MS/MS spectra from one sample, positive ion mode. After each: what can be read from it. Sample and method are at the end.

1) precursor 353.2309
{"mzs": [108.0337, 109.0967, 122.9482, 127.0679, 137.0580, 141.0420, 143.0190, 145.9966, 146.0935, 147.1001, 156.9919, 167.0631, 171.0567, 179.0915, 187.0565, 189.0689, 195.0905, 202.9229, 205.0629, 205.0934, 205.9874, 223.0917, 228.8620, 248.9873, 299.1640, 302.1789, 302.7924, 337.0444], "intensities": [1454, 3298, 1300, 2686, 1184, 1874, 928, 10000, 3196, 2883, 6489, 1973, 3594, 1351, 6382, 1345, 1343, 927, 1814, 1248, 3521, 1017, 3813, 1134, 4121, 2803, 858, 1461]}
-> Best ion formula, uncertain: C18H34NaO5+. Another ion of the same compound would help confirm this. Much of the strong signal is not assigned to this ion. Retention 1297 s.

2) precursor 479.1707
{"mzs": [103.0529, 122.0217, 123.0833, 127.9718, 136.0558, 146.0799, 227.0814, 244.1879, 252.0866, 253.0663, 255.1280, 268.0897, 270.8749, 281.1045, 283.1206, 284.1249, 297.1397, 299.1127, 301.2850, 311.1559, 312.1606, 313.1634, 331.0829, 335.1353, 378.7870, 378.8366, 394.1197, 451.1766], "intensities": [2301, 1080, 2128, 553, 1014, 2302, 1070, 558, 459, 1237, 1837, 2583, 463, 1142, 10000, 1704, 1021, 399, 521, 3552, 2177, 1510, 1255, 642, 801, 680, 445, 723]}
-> Best ion formula, uncertain: C20H27N6O6S+. Estimated probability 0.57. Retention 1273 s.
Ranked candidates for C20H26N6O6S [M+H]+: CCCc1nc(C)c2c(=O)[nH]c(-c3cc(S(=O)(=O)N(C)CC(=O)NO)ccc3OCC)nn12: 19%; other: 81%
Peak assignments: 227.0814 C5H15N4O4S+; 283.1206 C15H15N4O2+ loss of C5H12N2O4S; 297.1397 C13H21N4O2S+ loss of C7H6N2O4; 311.1559 C16H25NO3S+•; 313.1634 C12H21N6O4+ loss of C8H6O2S; 335.1353 C15H19N4O5+ loss of C5H8N2OS; 394.1197 C16H20N5O5S+ loss of C4H7NO; 451.1766 C19H27N6O5S+ loss of CO

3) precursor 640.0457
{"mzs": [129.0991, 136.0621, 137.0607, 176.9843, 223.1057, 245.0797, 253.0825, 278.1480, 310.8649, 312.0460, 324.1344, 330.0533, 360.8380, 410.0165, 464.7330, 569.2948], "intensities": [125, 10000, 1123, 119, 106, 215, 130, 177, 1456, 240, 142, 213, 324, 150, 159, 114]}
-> Tentatively Nc1ncnc2c1ncn2C1OC(COP(=O)(O)OP(=O)(O)OCC(O)C(O)C(O)C=O)C(O)C1OP(=O)(O)O or a related isomer (C15H24N5O17P3, [M+H]+). Estimated probability 0.52. Retention 378 s.
Ranked candidates for C15H24N5O17P3 [M+H]+: Nc1ncnc2c1ncn2C1OC(COP(=O)(O)OP(=O)(O)OCC(O)C(O)C(O)C=O)C(O)C1OP(=O)(O)O: 6%; Nc1ncnc2c1ncn2C1OC(COP(=O)(O)OP(=O)(O)OCC2OC(O)C(O)C2O)C(O)C1OP(=O)(O)O: 5%; ADP-ribose 2'-phosphate, Nc1ncnc2c1ncn2C1OC(COP(=O)(O)OP(=O)(O)OC2OC(CO)C(O)C2O)C(O)C1OP(=O)(O)O: 3%; other: 86%
Peak assignments: 136.0621 C5H6N5+; 137.0607 C8H9O2+

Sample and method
Listed for the study as a whole: mouse, rat, dog, Homo sapiens
Instrument: 6530 QTOF
Time: 4 hours
Material: liver microsomes
Title: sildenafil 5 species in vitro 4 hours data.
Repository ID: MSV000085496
